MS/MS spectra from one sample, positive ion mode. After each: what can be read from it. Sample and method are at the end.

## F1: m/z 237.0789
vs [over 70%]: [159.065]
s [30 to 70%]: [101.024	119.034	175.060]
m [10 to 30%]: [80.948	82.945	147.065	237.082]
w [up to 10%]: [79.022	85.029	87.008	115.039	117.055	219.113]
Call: Small ions: 119.034 C4H7O4+, 117.055 C5H9O3+, 115.039 C5H7O3+, 101.024 C4H5O3+, 87.008 C3H3O3+. Formula candidates: C9H17O5S+ (score 0.86, explains 77%). Top candidate: [M+H]+ of C9H16O5S. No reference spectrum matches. Eluted at 41 s.

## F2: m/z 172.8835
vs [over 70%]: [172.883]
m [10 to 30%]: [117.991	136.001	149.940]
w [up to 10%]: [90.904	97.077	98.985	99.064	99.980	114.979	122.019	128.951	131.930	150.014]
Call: Formula: undetermined. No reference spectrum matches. Eluted at 42 s.

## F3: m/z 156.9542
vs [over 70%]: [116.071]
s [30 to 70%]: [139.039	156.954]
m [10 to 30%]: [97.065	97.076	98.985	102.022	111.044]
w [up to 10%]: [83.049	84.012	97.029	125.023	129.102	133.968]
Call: Formula: undetermined. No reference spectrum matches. Eluted at 43 s.

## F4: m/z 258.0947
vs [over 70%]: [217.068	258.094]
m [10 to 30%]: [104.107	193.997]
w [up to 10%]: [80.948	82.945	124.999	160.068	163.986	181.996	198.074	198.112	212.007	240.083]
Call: Small ions: 104.107 C5H14NO+. Commonly read as 104.107 (choline), though other structures fit. Formula candidates: C15H16NOS+ (score 0.73, explains 38%). Top candidate: [M+H]+ of C15H15NOS. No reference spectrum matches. Eluted at 43 s.

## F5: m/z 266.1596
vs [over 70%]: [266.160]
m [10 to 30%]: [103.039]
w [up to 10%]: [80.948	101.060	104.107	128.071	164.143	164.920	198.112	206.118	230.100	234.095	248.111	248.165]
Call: Losses from the precursor: C6H10O5 to 104.107. Best ion formula, uncertain: C11H24NO6+. This spectrum alone may not be enough to confirm it. Eluted at 43 s.

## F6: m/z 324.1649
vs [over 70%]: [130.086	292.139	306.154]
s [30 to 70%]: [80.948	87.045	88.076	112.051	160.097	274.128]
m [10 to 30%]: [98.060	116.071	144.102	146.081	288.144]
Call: Losses from the precursor: H2O to 306.154, CH4O to 292.139, 2 H2O to 288.144, C6H12O6 to 144.102. Likely formula C13H25NO8 ([M+H]+, ion C13H26NO8+). Class: Organooxygen compounds. A better scan would help confirm this. Eluted at 44 s.

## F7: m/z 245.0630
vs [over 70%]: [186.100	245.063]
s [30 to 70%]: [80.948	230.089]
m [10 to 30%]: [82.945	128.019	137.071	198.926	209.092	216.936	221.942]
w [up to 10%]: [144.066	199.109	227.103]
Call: Small ions: 137.071 C7H9N2O+. Formula: undetermined. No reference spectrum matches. Eluted at 44 s.

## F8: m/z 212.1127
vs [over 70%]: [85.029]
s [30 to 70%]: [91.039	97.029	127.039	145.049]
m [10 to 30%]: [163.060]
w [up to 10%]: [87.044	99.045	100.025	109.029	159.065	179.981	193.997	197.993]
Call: Main product ions: 145.049 C6H9O4+, 127.039 C6H7O3+, 85.029 C4H5O2+. Tentatively Methyl beta-galactoside, COC1OC(CO)C(O)C(O)C1O or a related isomer (C7H14O6, [M+NH4]+). Class: Organooxygen compounds. Eluted at 48 s.
Chance of each structure for C7H14O6 [M+NH4]+: Methyl beta-galactoside, COC1OC(CO)C(O)C(O)C1O, p=0.51 | 1-(5-hydroxy-4-methoxy-1,3-dioxan-2-yl)ethane-1,2-diol, COC1OC(C(O)CO)OCC1O, p=0.11 | something else, p=0.38

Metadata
Source given for the study: environmental samples
MS platform: Q Exactive
Study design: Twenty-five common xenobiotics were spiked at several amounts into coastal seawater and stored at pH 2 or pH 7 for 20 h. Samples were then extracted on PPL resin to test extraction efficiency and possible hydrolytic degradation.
Treatment: xenobiotic mix spike
Time: 20 h
Storage ph: 2
Setting: coastal seawater pier
Material: seawater extracted on PPL resin
Dose: 0 ng
Title: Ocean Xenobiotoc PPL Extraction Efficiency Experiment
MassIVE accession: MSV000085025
